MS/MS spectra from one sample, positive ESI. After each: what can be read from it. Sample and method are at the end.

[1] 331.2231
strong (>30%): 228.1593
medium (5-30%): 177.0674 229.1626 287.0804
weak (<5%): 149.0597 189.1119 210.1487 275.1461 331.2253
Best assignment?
Candidate ion formulas, none certain: C16H31N2O5+ 0.17. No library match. RT 2.0 min.

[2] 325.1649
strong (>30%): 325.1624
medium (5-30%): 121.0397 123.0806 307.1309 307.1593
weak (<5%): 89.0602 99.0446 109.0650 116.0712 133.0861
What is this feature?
Fragments with one fitting formula: 133.0861 C6H13O3+, 123.0806 C8H11O+, 116.0712 C5H10NO2+, 109.0650 C7H9O+, 99.0446 C5H7O2+, 89.0602 C4H9O2+. Commonly read as 133.0861 (polyethylene glycol unit), 89.0602 (polyethylene glycol unit), though other structures fit. No confident formula. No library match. RT 2.0 min.

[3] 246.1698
strong (>30%): 86.0969 [C5H12N+] 95.0495 [C6H7O+] 99.0445 [C5H7O2+] 124.0870 175.0154 211.1327 [C12H19O3+ (H2O + NH3 lost)]
medium (5-30%): 109.0650 [C7H9O+] 153.0908 [C9H13O2+ (C3H11NO2 lost)] 169.1222 [C10H17O2+ (C2H7NO2 lost)] 246.1736
Which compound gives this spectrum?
Composition C12H24NO4+; not identified further. RT 2.0 min.

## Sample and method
Source given for the study: environmental samples
MS platform: Q-Exactive
Preparation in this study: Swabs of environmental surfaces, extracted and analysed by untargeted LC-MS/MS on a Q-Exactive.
Setting: human habitat
Material: environmental swab
Title: MS Human Habitat Group 2
